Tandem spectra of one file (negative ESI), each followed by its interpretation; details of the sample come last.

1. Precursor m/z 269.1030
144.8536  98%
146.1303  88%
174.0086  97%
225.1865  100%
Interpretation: Tentative composition C13H17O6-. A better scan would help confirm this. The spectrum may be mixed. Retention time: 17.6 min. Collision energy 30.

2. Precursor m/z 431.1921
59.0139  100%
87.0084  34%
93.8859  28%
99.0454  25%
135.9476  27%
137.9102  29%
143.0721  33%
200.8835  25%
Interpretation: Tentative composition C20H31O10-. The spectrum may be mixed. Retention time: 17.6 min. Collision energy 30.
Assigned peaks: 143.0721 C7H11O3-; 99.0454 C5H7O2-; 87.0084 C3H3O3-; 59.0139 C2H3O2-

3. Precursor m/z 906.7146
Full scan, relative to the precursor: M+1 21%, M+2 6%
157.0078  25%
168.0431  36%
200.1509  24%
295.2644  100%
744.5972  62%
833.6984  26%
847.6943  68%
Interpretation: A weak lead: HexCer 42:0;O4, C48H95NO10, [M+CH3COO]-. What was isolated is the M+2 isotope of that ion. Retention time: 17.6 min. Collision energy 30.

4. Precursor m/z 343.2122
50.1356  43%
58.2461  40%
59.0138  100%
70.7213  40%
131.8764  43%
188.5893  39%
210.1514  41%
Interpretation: Ion formula C18H31O6-; adduct and structure open. Some main peaks are unassigned, so the spectrum may be mixed. The spectrum may be mixed. Retention time: 17.6 min. Collision energy 30.

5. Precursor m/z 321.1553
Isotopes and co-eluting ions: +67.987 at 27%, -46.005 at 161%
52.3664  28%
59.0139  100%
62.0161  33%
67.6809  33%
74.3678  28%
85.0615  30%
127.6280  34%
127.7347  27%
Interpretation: Tentative composition C14H25O8-. A better scan would help confirm this. Some main peaks are unassigned, so the spectrum may be mixed. Retention time: 17.6 min. Collision energy 30.

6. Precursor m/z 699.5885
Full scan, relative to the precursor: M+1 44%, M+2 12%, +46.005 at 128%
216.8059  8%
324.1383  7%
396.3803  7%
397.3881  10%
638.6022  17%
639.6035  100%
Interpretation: Reads as inorganic or metal-containing ion. Retention time: 17.6 min. Collision energy 30.

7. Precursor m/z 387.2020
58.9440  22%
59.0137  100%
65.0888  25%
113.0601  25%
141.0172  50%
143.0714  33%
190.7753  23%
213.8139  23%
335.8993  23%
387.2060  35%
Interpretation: Tentative composition C19H31O8-. A better scan would help confirm this. The spectrum may be mixed. Retention time: 17.6 min. Collision energy 30.

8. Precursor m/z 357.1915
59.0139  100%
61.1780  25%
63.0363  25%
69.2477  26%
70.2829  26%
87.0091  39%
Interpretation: Ion formula C18H29O7-; adduct and structure open. The spectrum may be mixed. Retention time: 17.6 min. Collision energy 30.
Assigned peaks: 87.0091 C3H3O3-; 59.0139 C2H3O2-

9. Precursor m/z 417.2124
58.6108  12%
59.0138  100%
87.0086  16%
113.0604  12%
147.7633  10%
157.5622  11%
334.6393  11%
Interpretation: Ion formula C20H33O9-; adduct and structure open. The spectrum may be mixed. Retention time: 17.6 min. Collision energy 30.
Assigned peaks: 113.0604 C6H9O2-; 87.0086 C3H3O3-; 59.0138 C2H3O2-

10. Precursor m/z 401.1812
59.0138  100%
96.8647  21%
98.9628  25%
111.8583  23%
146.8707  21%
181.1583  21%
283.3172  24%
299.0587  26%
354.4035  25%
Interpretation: Ion formula C19H29O9-; adduct and structure open. A better scan would help confirm this. Some main peaks are unassigned, so the spectrum may be mixed. The spectrum may be mixed. Retention time: 17.6 min. Collision energy 30.

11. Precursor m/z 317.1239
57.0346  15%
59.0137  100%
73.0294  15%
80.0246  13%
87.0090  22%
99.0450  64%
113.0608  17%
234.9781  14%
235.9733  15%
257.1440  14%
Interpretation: Ion formula C14H21O8-; adduct and structure open. A better scan would help confirm this. The spectrum may be mixed. Retention time: 17.6 min. Collision energy 30.
Assigned peaks: 113.0608 C6H9O2-; 99.0450 C5H7O2-; 87.0090 C3H3O3-; 73.0294 C3H5O2-; 59.0137 C2H3O2-; 57.0346 C3H5O-

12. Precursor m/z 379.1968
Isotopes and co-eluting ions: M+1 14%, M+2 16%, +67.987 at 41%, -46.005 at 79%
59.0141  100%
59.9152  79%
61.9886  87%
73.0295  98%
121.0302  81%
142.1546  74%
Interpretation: Tentative composition C17H31O9-. Another ion of the same compound would help confirm this. Retention time: 17.6 min. Collision energy 30.
Assigned peaks: 121.0302 C7H5O2-; 73.0295 C3H5O2-; 59.0141 C2H3O2-

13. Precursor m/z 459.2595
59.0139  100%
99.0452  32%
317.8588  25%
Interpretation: Tentative composition C23H39O9-. The spectrum may be mixed. Retention time: 17.6 min. Collision energy 30.
Assigned peaks: 99.0452 C5H7O2-; 59.0139 C2H3O2-

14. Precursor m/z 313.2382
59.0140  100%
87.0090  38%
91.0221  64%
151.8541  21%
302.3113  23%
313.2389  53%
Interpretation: Tentative composition C18H33O4-. The spectrum may be mixed. Retention time: 17.6 min. Collision energy 30.
Assigned peaks: 313.2389 C18H33O4- precursor; 87.0090 C3H3O3-; 59.0140 C2H3O2-

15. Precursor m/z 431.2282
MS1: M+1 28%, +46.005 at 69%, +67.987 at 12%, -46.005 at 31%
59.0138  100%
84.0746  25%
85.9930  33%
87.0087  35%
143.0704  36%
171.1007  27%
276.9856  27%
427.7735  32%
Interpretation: Tentative composition C21H35O9-. A better scan would help confirm this. Retention time: 17.6 min. Collision energy 30.
Assigned peaks: 143.0704 C7H11O3-; 87.0087 C3H3O3-; 59.0138 C2H3O2-

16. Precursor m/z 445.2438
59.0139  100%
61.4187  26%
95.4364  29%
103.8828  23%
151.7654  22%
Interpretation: Tentative composition C22H37O9-. A better scan would help confirm this. Some main peaks are unassigned, so the spectrum may be mixed. The spectrum may be mixed. Retention time: 17.6 min. Collision energy 30.

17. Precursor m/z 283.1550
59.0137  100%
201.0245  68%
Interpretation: Tentative composition C15H23O5-. A better scan would help confirm this. The spectrum may be mixed. Retention time: 17.6 min. Collision energy 30.
Assigned peaks: 59.0137 C2H3O2-

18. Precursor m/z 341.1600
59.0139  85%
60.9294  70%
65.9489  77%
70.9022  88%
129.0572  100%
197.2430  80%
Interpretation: Ion formula C17H25O7-; adduct and structure open. A better scan would help confirm this. Some main peaks are unassigned, so the spectrum may be mixed. The spectrum may be mixed. Retention time: 17.6 min. Collision energy 30.

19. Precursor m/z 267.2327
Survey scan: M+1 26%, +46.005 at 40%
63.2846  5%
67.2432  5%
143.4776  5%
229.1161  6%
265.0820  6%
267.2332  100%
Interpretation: Tentative composition C17H31O2-. A better scan would help confirm this. Retention time: 17.6 min. Collision energy 30.

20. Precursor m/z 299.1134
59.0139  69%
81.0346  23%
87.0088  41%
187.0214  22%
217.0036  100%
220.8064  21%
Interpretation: Tentative composition C14H19O7-. A better scan would help confirm this. The spectrum may be mixed. Retention time: 17.6 min. Collision energy 30.

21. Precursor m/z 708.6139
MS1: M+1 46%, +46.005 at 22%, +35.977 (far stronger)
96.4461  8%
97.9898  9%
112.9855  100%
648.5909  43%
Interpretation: Tentative composition C43H82NO6-. Some main peaks are unassigned, so the spectrum may be mixed. Retention time: 17.6 min. Collision energy 30.

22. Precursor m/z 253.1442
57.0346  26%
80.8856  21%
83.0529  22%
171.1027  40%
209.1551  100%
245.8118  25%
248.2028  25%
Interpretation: [M-H]- of C14H22O4; a weak lead is C=C1C(=O)OC(CCCCCCCC)C1C(=O)O or something close to it. The spectrum may be mixed. Retention time: 17.6 min. Collision energy 30.
Ranked candidates for C14H22O4 [M-H]-: C=C1C(=O)OC(CCCCCCCC)C1C(=O)O: 20%; none of these: 80%
Assigned peaks: 209.1551 C13H21O2- (CO2 lost); 171.1027 C9H15O3- (C5H6O lost); 57.0346 C3H5O- (C11H16O3 lost)

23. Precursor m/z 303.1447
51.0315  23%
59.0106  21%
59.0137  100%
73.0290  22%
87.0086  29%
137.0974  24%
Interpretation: Ion formula C14H23O7-; adduct and structure open. A better scan would help confirm this. The spectrum may be mixed. Retention time: 17.6 min. Collision energy 30.
Assigned peaks: 137.0974 C9H13O- (C5H10O6 lost); 87.0086 C3H3O3-; 73.0290 C3H5O2-; 59.0137 C2H3O2-

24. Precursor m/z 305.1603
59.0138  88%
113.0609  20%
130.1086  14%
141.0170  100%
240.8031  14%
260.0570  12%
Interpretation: Tentative composition C14H25O7-. A better scan would help confirm this. Some main peaks are unassigned, so the spectrum may be mixed. The spectrum may be mixed. Retention time: 17.6 min. Collision energy 30.

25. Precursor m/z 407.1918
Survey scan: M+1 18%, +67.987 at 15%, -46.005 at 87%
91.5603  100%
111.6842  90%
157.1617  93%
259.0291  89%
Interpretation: Tentative composition C18H31O10-. A better scan would help confirm this. Some main peaks are unassigned, so the spectrum may be mixed. Retention time: 17.6 min. Collision energy 30.

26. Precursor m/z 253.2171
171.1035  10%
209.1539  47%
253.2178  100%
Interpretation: Probably FA 16:1, C16H30O2, as [M-H]-. The spectrum may be mixed. Retention time: 17.6 min. Collision energy 30.
Assigned peaks: 253.2178 C16H29O2- precursor; 209.1539 C13H21O2- (C3H8 lost)

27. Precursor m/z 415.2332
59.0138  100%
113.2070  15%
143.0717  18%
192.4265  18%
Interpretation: Tentative composition C21H35O8-. The spectrum may be mixed. Retention time: 17.6 min. Collision energy 30.
Assigned peaks: 143.0717 C7H11O3-; 59.0138 C2H3O2-

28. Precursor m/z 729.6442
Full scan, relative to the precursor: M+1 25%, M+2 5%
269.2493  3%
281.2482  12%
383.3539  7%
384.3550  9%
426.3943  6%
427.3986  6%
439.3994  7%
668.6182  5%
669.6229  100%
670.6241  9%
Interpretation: Ion formula C43H86NO7-; adduct and structure open. What was isolated is the M+1 isotope of that ion. Retention time: 17.6 min. Collision energy 30.

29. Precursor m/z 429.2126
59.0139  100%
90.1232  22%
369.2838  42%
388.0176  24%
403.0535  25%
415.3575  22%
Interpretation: Tentative composition C21H33O9-. A better scan would help confirm this. Some main peaks are unassigned, so the spectrum may be mixed. The spectrum may be mixed. Retention time: 17.7 min. Collision energy 30.

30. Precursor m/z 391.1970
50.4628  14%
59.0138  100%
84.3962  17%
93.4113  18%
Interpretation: Ion formula C18H31O9-; adduct and structure open. A better scan would help confirm this. The spectrum may be mixed. Retention time: 17.7 min. Collision energy 30.
Assigned peaks: 59.0138 C2H3O2-

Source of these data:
Source: Caenorhabditis elegans
Instrument: Thermo Orbitrap ID-X Tribrid
Time: day 1 adult
Genotype: wild type
Method: negative mode lipidomics, C18
Material: whole worms (day 1 adults)
Medium: NGM plates with OP50, 51 mM NaCl
Run details: sample source: C.Elegans tissue
Study: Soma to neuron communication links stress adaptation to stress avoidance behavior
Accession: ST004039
